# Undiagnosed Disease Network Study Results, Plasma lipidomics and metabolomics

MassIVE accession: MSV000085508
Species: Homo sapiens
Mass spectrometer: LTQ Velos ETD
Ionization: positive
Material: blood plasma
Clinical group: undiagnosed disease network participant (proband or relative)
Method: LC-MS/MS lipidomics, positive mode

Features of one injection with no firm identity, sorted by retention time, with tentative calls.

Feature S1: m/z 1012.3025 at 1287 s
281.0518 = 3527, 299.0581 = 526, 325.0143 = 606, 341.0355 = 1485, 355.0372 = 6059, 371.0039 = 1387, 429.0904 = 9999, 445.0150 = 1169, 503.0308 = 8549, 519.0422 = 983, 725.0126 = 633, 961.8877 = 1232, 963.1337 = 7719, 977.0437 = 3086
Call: Reads as siloxane background ion. A better scan would help confirm this.

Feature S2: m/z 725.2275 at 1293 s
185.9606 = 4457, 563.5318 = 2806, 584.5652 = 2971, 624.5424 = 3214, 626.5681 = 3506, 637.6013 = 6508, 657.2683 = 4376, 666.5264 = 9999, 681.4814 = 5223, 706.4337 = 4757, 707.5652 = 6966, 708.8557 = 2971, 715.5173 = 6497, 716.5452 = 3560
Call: Ion formula probably C33H41O18+. A better scan would help confirm this. Much of the strong signal is not assigned to this ion.

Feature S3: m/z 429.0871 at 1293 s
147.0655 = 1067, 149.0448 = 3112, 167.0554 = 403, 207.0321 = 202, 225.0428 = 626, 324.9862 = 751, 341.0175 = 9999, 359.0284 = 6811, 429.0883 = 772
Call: Reads as siloxane background ion.

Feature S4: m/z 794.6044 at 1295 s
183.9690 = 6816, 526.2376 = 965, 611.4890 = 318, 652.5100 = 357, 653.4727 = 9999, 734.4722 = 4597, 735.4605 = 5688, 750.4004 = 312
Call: Ion formula probably C46H85NO7P+. Much of the strong signal is not assigned to this ion.

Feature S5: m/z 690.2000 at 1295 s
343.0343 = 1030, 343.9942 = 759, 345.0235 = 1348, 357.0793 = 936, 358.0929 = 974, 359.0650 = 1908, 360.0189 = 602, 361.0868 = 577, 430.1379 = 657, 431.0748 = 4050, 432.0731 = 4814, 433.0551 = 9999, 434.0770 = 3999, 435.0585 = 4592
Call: Unknown.

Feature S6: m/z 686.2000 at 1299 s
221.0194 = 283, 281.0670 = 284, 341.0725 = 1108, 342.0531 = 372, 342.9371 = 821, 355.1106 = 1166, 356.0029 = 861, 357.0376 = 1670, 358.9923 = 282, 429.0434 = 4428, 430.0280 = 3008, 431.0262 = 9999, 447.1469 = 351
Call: Reads as siloxane background ion. A better scan would help confirm this.

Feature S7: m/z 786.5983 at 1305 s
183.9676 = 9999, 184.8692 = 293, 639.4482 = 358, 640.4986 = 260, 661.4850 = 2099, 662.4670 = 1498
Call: Ion formula probably C44H85NO8P+. A better scan would help confirm this. Much of the strong signal is not assigned to this ion.

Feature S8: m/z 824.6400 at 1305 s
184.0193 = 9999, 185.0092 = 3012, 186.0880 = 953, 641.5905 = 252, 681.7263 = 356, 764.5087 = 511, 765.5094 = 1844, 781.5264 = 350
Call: Ion formula probably C48H89NO7P+. What was isolated is the M+2 isotope of that ion.

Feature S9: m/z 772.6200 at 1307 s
183.9770 = 9999, 184.9937 = 823, 198.0027 = 5195, 630.5187 = 363, 631.5068 = 1732 C36H72O6P+
Call: Ion formula probably C44H87NO7P+.

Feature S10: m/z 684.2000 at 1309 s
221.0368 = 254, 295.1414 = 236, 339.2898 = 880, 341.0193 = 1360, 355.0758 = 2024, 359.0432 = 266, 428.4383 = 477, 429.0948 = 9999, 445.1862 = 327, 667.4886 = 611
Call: Reads as siloxane background ion. A better scan would help confirm this.

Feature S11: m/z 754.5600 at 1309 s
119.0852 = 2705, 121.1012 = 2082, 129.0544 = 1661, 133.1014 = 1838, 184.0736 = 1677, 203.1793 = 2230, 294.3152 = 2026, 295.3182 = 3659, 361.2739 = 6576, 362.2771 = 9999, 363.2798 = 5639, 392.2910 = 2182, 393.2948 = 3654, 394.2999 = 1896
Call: Fragments with one fitting formula: 133.1014 C10H13+, 129.0544 C6H9O3+, 121.1012 C9H13+, 119.0852 C9H11+.

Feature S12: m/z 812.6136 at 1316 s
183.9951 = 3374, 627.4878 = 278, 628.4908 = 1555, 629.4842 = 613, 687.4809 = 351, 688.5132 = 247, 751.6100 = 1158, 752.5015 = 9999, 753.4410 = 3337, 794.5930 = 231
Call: Ion formula probably C46H87NO8P+. A better scan would help confirm this. Much of the strong signal is not assigned to this ion.

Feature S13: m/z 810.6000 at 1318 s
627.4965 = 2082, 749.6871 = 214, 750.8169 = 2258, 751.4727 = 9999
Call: Ion formula probably C44H86NNaO8P+. A better scan would help confirm this. Much of the strong signal is not assigned to this ion.

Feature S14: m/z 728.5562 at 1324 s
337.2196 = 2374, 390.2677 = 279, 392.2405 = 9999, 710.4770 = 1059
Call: Ion formula probably C41H79NO7P+. A better scan would help confirm this.

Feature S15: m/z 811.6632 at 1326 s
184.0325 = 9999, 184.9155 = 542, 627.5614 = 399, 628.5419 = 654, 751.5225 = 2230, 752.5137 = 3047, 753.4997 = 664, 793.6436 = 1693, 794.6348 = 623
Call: Ion formula probably C47H92N2O6P+. A better scan would help confirm this.

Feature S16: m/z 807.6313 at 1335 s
146.9817 = 1015 C2H5NaO4P+, 584.5768 = 237, 602.5872 = 217, 624.5685 = 9999, 748.5612 = 4087 C42H80NNaO6P+ (C3H9N lost), 807.6343 = 414 C45H89N2NaO6P+ (precursor)
Call: A weak lead: SM 40:2;O2, C45H89N2O6P, [M+Na]+.

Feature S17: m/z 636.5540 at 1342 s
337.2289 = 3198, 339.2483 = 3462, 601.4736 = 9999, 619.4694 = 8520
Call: Composition C39H74NO5+; not identified further. A better scan would help confirm this. Much of the strong signal is not assigned to this ion.

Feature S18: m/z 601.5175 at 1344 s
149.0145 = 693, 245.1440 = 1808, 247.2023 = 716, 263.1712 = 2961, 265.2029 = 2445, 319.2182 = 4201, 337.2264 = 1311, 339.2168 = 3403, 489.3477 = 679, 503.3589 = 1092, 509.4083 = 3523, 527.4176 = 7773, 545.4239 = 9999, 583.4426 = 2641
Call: Ion formula probably C39H69O4+. A better scan would help confirm this. Much of the strong signal is not assigned to this ion.

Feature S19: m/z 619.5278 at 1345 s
95.0852 = 1774 C7H11+, 97.1009 = 1180 C7H13+, 109.1010 = 1625 C8H13+, 121.1011 = 1182 C9H13+, 123.1166 = 1105 C9H15+, 135.1168 = 1136 C10H15+, 149.1324 = 806 C11H17+, 263.2369 = 906 C18H31O+, 337.2737 = 856 C21H37O3+, 509.4713 = 842 C36H61O+, 527.4822 = 5283 C36H63O2+ (C3H8O3 lost), 545.4929 = 5341 C36H65O3+ (C3H6O2 lost), 601.5191 = 4209 C39H69O4+ (H2O lost), 619.5292 = 9999 C39H71O5+ (precursor)
Call: Ion formula probably C39H71O5+.

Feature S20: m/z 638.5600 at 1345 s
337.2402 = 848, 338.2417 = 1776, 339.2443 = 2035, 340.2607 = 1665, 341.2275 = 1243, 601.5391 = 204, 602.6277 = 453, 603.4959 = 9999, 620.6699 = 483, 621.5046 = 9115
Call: Ion formula probably C39H74NO5+. What was isolated is the M+2 isotope of that ion.

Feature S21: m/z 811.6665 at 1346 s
184.0007 = 9999 C3H7NO6P+, 751.4870 = 1478, 752.4494 = 553, 793.5325 = 2042
Call: Probably SM 42:3;O2, C47H91N2O6P, as [M+H]+. A better scan would help confirm this.

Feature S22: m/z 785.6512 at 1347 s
184.0138 = 9999, 725.4404 = 1127, 726.5773 = 400 C42H81NO6P+ (C3H9N lost), 767.5629 = 2030
Call: Probably SM 40:2;O2, C45H89N2O6P, as [M+H]+. A better scan would help confirm this.

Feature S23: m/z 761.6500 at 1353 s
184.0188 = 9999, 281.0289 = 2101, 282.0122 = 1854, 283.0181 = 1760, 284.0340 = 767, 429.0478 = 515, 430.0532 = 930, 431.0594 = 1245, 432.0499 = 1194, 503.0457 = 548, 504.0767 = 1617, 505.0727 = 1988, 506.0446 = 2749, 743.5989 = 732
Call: Ion formula probably C43H90N2O6P+. A better scan would help confirm this.

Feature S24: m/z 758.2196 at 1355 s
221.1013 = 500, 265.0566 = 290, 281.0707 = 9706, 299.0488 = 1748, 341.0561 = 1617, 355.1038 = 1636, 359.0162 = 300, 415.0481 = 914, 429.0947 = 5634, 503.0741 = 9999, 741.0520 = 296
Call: Reads as siloxane background ion. A better scan would help confirm this.

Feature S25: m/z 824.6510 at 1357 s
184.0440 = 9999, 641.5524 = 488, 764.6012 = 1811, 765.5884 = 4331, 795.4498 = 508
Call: Ion formula probably C48H91NO7P+.

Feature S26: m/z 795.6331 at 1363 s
146.9817 = 1378 C2H5NaO4P+, 572.5768 = 283, 590.5884 = 239, 612.5688 = 9999, 736.5607 = 3789 C41H80NNaO6P+ (C3H9N lost), 795.6345 = 263 C44H89N2NaO6P+ (precursor)
Call: C44H89N2NaO6P+; most likely C44H89N2O6P as [M+Na]+. No structure assigned. Class: Sphingolipids.

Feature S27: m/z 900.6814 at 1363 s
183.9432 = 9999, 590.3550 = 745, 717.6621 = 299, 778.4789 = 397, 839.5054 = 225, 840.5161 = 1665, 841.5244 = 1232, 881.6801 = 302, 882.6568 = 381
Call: Ion formula probably C54H95NO7P+. A better scan would help confirm this. Much of the strong signal is not assigned to this ion.

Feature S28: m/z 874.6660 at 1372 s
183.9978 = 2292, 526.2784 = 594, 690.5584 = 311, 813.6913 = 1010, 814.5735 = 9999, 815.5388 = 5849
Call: Ion formula probably C52H93NO7P+. A better scan would help confirm this. Much of the strong signal is not assigned to this ion.

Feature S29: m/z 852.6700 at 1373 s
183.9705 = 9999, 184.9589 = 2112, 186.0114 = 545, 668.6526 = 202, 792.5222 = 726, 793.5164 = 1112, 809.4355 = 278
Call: Ion formula probably C50H93NO7P+. What was isolated is the M+2 isotope of that ion.
